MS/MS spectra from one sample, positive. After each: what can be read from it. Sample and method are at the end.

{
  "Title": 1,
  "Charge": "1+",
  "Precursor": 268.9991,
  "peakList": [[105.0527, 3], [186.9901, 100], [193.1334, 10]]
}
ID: Probably not a sample metabolite as such: salt cluster ion, C6H9O6Na4+. This scan alone may not settle the call. Observed at 156 s.

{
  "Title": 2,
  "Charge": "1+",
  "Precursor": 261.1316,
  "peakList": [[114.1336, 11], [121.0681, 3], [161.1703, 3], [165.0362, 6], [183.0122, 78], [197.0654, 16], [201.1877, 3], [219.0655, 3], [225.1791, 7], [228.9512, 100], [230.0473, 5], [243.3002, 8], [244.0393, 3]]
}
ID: Ion formula probably C10H22NaO6+. This ion alone may not settle the call. Much of the strong signal is not assigned to this ion. Observed at 157 s.

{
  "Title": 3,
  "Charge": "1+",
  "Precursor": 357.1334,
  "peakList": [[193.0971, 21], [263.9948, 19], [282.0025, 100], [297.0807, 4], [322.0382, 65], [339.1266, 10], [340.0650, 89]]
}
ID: Ion formula C12H25N2O8S+; adduct and structure open. This scan alone may not settle the call. Much of the strong signal is not assigned to this ion. Observed at 160 s.

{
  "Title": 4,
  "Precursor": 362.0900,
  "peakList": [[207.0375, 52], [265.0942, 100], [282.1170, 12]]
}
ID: Ion formula C12H21NNaO8S+; adduct and structure open. This scan alone may not settle the call. Observed at 161 s.

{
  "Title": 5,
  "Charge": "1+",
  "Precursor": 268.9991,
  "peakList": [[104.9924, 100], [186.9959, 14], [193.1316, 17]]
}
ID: Probably not a sample metabolite as such: salt cluster ion, C6H9O6Na4+. This scan alone may not settle the call. Observed at 164 s.

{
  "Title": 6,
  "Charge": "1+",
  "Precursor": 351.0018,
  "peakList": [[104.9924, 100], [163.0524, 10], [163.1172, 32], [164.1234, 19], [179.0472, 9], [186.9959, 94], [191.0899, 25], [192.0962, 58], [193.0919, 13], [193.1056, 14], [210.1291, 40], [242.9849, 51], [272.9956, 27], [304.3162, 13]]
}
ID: Probably not a sample metabolite as such: salt cluster ion, C8H12O8Na5+. This scan alone may not settle the call. Observed at 165 s.

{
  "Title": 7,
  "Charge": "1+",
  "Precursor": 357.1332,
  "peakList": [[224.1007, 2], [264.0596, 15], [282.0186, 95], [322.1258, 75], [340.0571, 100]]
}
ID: Ion formula C12H25N2O8S+; adduct and structure open. This scan alone may not settle the call. Much of the strong signal is not assigned to this ion. Observed at 169 s.

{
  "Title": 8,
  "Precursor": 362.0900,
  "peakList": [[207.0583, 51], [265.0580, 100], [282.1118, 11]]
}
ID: Ion formula C12H21NNaO8S+; adduct and structure open. This scan alone may not settle the call. Observed at 170 s.

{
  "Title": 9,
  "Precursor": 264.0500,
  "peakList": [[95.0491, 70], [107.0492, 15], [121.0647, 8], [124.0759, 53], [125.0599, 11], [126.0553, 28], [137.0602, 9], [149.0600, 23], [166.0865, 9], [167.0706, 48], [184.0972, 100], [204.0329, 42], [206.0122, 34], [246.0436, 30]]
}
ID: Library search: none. Formula: undetermined. Fragments with one fitting formula: 137.0602 C8H9O2+, 126.0553 C6H8NO2+, 125.0599 C7H9O2+, 124.0759 C7H10NO+, 121.0647 C8H9O+, 107.0492 C7H7O+, 95.0491 C6H7O+. Observed at 170 s.

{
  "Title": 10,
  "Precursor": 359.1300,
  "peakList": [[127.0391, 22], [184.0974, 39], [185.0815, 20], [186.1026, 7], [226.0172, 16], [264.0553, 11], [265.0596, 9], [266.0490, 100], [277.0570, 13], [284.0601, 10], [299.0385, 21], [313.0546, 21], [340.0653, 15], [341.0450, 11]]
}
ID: Ion formula probably C12H25N2O8S+. What was isolated is the M+2 isotope of that ion. Observed at 173 s.

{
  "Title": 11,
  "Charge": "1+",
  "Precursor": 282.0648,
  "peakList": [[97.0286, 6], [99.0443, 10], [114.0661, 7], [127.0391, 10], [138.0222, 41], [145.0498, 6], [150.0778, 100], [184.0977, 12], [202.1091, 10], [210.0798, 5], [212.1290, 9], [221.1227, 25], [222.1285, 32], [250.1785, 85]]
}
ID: Ion formula probably C9H16NO7S+. This ion alone may not settle the call. Observed at 174 s.

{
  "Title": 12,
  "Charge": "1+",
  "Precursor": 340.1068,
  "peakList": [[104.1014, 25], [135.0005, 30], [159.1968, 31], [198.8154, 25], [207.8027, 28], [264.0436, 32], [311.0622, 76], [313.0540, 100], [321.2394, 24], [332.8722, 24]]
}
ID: Ion formula C12H22NO8S+; adduct and structure open. This ion alone may not settle the call. Observed at 174 s.

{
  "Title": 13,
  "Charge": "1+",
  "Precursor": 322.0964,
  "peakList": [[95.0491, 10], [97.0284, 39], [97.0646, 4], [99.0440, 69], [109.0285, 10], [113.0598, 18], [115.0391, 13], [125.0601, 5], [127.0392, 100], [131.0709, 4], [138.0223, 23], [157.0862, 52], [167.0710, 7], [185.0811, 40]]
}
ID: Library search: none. Candidate ion formulas, none certain: C12H20NO7S+, score 0.61. Under C12H20NO7S+: main product ions: 185.0811 C9H13O4+, 167.0710 C9H11O3+, 157.0862 C8H13O3+, 138.0223 C3H8NO3S+, 127.0392 C6H7O3+, 125.0601 C7H9O2+, 115.0391 C5H7O3+, 113.0598 C6H9O2+, 109.0285 C6H5O2+, 99.0440 C5H7O2+, 97.0284 C5H5O2+, 95.0491 C6H7O+. Observed at 175 s.

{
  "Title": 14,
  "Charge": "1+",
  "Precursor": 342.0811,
  "peakList": [[109.0398, 1, "C5H5N2O+"], [127.0505, 1], [203.0376, 3], [234.0486, 10, "C13H10ClFN+"], [273.0594, 1, "C15H11ClFN2+ loss of C3H3NO"], [297.0596, 5, "C17H11ClFN2+ loss of CH3NO"], [299.0750, 2, "C17H13ClFN2+ loss of HNCO"], [300.0704, 2, "C16H12ClFN3+ loss of C2H2O"], [310.0541, 1], [314.0862, 1], [322.0750, 1, "C18H13ClN3O+ loss of HF"], [324.0706, 25, "C18H12ClFN3+ loss of H2O"], [325.0546, 14, "C18H11ClFN2O+ loss of NH3"], [342.0811, 100, "precursor"]]
}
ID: [M+H]+ of C18H13ClFN3O; best candidate, uncertain: 4-hydroxymidazolam, Cc1ncc2n1-c1ccc(Cl)cc1C(c1ccccc1F)=NC2O. Class: Benzodiazepines. Observed at 177 s.
Chance of each structure for C18H13ClFN3O [M+H]+: 4-hydroxymidazolam, Cc1ncc2n1-c1ccc(Cl)cc1C(c1ccccc1F)=NC2O, p=0.61; alpha-Hydroxymidazolam, OCc1ncc2n1-c1ccc(Cl)cc1C(c1ccccc1F)=NC2, p=0.06; something else, p=0.33

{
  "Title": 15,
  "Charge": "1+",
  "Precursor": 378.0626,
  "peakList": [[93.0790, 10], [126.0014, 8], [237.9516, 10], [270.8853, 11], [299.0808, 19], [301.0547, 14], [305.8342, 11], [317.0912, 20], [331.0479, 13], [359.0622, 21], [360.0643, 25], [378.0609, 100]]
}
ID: Ion formula C12H21KNO8S+; adduct and structure open. This ion alone may not settle the call. Observed at 177 s.

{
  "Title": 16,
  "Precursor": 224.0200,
  "peakList": [[98.0600, 6, "C5H8NO+"], [108.0445, 2, "C6H6NO+"], [121.9906, 2, "C2H4NO3S+"], [126.0552, 35, "C6H8NO2+ loss of H2O4S"], [144.0658, 20, "C6H10NO3+ loss of SO3"], [164.0016, 6, "C4H6NO4S+ loss of C2H4O2"], [164.1011, 2], [176.0013, 2, "C5H6NO4S+ loss of CH4O2"], [178.0170, 3, "C5H8NO4S+ loss of CH2O2"], [205.1055, 4], [206.0122, 20, "C6H8NO5S+ loss of H2O"], [206.1115, 12], [207.1180, 4], [224.0229, 100, "precursor"]]
}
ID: Likely formula C6H9NO6S ([M+H]+, ion C6H10NO6S+). Observed at 177 s.

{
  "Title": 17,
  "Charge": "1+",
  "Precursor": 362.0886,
  "peakList": [[207.0724, 54, "C11H13NOS+•"], [265.0894, 100, "C8H18NaO8+ loss of C4H3NS"], [266.0537, 4], [282.1099, 14], [343.1459, 2]]
}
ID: [M+Na]+ of C12H21NO8S; probably topiramate, CC1(C)OC2COC3(COS(N)(=O)=O)OC(C)(C)OC3C2O1 or a near isomer. Class: Dioxolopyrans. This scan alone may not settle the call. Observed at 179 s.
Chance of each structure for C12H21NO8S [M+Na]+: topiramate, CC1(C)OC2COC3(COS(N)(=O)=O)OC(C)(C)OC3C2O1, p=0.87; something else, p=0.13

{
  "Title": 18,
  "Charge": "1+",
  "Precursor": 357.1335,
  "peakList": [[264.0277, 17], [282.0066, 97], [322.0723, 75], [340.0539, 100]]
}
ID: Ion formula C12H25N2O8S+; adduct and structure open. This scan alone may not settle the call. Much of the strong signal is not assigned to this ion. Observed at 179 s.

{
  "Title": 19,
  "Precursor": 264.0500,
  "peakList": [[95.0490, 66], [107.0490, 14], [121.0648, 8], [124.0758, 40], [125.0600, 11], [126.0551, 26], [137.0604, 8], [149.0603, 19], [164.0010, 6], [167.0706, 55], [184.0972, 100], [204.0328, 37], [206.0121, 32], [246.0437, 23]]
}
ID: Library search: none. Formula: undetermined. Fragments with one fitting formula: 137.0604 C8H9O2+, 126.0551 C6H8NO2+, 125.0600 C7H9O2+, 124.0758 C7H10NO+, 121.0648 C8H9O+, 107.0490 C7H7O+, 95.0490 C6H7O+. Observed at 179 s.

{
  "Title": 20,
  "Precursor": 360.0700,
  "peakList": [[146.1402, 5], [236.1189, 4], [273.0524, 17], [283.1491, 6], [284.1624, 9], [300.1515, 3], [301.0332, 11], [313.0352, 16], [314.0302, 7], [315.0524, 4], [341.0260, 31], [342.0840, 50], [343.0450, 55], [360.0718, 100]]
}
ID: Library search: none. Formula: undetermined. Mass differences fit NH3 to 343.0450. Fragments with one fitting formula: 146.1402 C5H16N5+. Observed at 184 s.

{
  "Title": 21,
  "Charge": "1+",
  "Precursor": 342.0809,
  "peakList": [[109.0397, 1], [127.0501, 1], [203.0376, 2], [234.0487, 7, "C13H10ClFN+"], [297.0597, 3, "C17H11ClFN2+ loss of CH3NO"], [299.0754, 1, "C17H13ClFN2+ loss of HNCO"], [322.0753, 3, "C18H13ClN3O+ loss of HF"], [324.0706, 23, "C18H12ClFN3+ loss of H2O"], [325.0548, 11, "C18H11ClFN2O+ loss of NH3"], [342.0812, 100, "precursor"]]
}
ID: [M+H]+ of C18H13ClFN3O; best candidate, uncertain: 4-hydroxymidazolam, Cc1ncc2n1-c1ccc(Cl)cc1C(c1ccccc1F)=NC2O. Observed at 186 s.
Chance of each structure for C18H13ClFN3O [M+H]+: 4-hydroxymidazolam, Cc1ncc2n1-c1ccc(Cl)cc1C(c1ccccc1F)=NC2O, p=0.61; alpha-Hydroxymidazolam, OCc1ncc2n1-c1ccc(Cl)cc1C(c1ccccc1F)=NC2, p=0.06; something else, p=0.33

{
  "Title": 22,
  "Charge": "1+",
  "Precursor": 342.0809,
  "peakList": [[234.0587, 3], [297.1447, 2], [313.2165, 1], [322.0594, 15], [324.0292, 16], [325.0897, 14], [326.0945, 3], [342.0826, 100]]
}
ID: Ion formula C18H14ClFN3O+; adduct and structure open. This scan alone may not settle the call. Observed at 187 s.

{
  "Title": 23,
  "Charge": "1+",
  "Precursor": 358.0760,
  "peakList": [[123.0247, 1], [125.0346, 1, "C5H5N2O2+"], [143.0462, 1], [234.0484, 10, "C13H10ClFN+"], [265.0584, 1], [273.0578, 1], [297.0598, 3, "C17H11ClFN2+ loss of CH3NO2"], [299.0384, 1], [311.0617, 3, "C17H11ClFN3+•"], [312.0706, 2, "C17H12ClFN3+ loss of CH2O2"], [313.0555, 2, "C17H11ClFN2O+ loss of CH3NO"], [340.0655, 26, "C18H12ClFN3O+ loss of H2O"], [341.0488, 18, "C18H11ClFN2O2+ loss of NH3"], [358.0756, 100, "precursor"]]
}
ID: Likely formula C18H13ClFN3O2 ([M+H]+, ion C18H14ClFN3O2+). Observed at 188 s.
Chance of each structure for C18H13ClFN3O2 [M+H]+: 1',4-dihydroxymidazolam, OCc1ncc2n1-c1ccc(Cl)cc1C(c1ccccc1F)=NC2O, p=0.26; OCc1ncc2n1-c1ccc(Cl)cc1C(c1cccc(O)c1F)=NC2 (in silico), p=0.07; OCc1ncc2n1-c1ccc(Cl)cc1C(c1ccc(O)cc1F)=NC2 (in silico), p=0.05; something else, p=0.62

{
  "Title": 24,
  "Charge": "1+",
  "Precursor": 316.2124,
  "peakList": [[102.0914, 7, "C5H12NO+"], [123.1171, 2, "C9H15+"], [159.0656, 2, "C7H11O4+"], [176.0922, 12, "C7H14NO4+"], [184.1702, 1], [216.1236, 38, "C10H18NO4+"], [260.1501, 2, "C12H22NO5+ loss of C4H8"], [316.2124, 100, "precursor"]]
}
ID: [M+H]+ of C16H29NO5; best candidate, uncertain: COC(=O)CCC(=O)OCCN1C(C)(C)CC(O)CC1(C)C. Observed at 189 s.
Chance of each structure for C16H29NO5 [M+H]+: COC(=O)CCC(=O)OCCN1C(C)(C)CC(O)CC1(C)C, p=0.65; C=C(CC(=O)OC)OOCCN1C(C)(C)CC(O)CC1(C)C, p=0.06; COC(=O)CCC(=O)OCCN1C(C)(C)CCC(O)C1(C)C, p=0.03; something else, p=0.26

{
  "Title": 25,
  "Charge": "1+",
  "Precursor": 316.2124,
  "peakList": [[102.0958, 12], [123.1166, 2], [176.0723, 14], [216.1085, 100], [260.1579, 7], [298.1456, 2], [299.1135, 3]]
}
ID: Ion formula C16H30NO5+; adduct and structure open. This scan alone may not settle the call. Much of the strong signal is not assigned to this ion. Observed at 190 s.

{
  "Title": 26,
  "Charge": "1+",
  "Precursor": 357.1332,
  "peakList": [[127.0391, 25, "C6H7O3+"], [167.0702, 12, "C9H11O3+"], [184.0973, 49, "C9H14NO3+"], [185.0809, 23, "C9H13O4+"], [206.0133, 9], [224.0229, 18, "C6H10NO6S+"], [264.0544, 100, "C9H14NO6S+ loss of C3H11NO2"], [297.0591, 12], [312.0706, 9], [324.0706, 30], [325.0757, 8], [326.0718, 9], [340.0655, 13], [341.0498, 10]]
}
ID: [M+NH4]+ of C12H21NO8S; probably topiramate, CC1(C)OC2COC3(COS(N)(=O)=O)OC(C)(C)OC3C2O1 or a near isomer. Observed at 191 s.
Chance of each structure for C12H21NO8S [M+NH4]+: topiramate, CC1(C)OC2COC3(COS(N)(=O)=O)OC(C)(C)OC3C2O1, p=0.88; something else, p=0.12

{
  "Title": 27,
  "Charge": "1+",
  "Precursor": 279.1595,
  "peakList": [[109.1016, 3], [137.0966, 4], [149.0238, 100, "C8H5O3+"], [171.0114, 6], [193.1660, 4], [221.1189, 4], [261.1492, 6, "C16H21O3+ loss of H2O"], [261.1869, 4], [279.1566, 40, "precursor"]]
}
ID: [M+H]+ of C16H22O4; a weak lead is Dibutyl phthalate, CCCCOC(=O)c1ccccc1C(=O)OCCCC or something close to it. Observed at 193 s.
Chance of each structure for C16H22O4 [M+H]+: Dibutyl phthalate, CCCCOC(=O)c1ccccc1C(=O)OCCCC, p=0.51; Diisobutyl phthalate, CC(C)COC(=O)c1ccccc1C(=O)OCC(C)C, p=0.07; MEHP, CCCCC(CC)COC(=O)c1ccccc1C(=O)O, p=0.05; something else, p=0.37

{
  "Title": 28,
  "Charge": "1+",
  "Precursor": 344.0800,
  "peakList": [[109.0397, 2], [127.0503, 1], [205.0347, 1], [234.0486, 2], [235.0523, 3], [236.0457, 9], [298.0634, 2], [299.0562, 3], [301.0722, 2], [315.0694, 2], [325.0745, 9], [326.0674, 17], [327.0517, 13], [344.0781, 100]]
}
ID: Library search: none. Formula: undetermined. Fragments with one fitting formula: 127.0503 C5H7N2O2+, 109.0397 C5H5N2O+. Observed at 196 s.

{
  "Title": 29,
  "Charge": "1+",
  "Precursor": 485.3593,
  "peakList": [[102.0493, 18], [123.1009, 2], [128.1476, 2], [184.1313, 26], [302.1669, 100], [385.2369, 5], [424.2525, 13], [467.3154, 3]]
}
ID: Ion formula C26H49N2O6+; adduct and structure open. This scan alone may not settle the call. Much of the strong signal is not assigned to this ion. Observed at 198 s.

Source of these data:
Instrument: LTQ Velos ETD
Preparation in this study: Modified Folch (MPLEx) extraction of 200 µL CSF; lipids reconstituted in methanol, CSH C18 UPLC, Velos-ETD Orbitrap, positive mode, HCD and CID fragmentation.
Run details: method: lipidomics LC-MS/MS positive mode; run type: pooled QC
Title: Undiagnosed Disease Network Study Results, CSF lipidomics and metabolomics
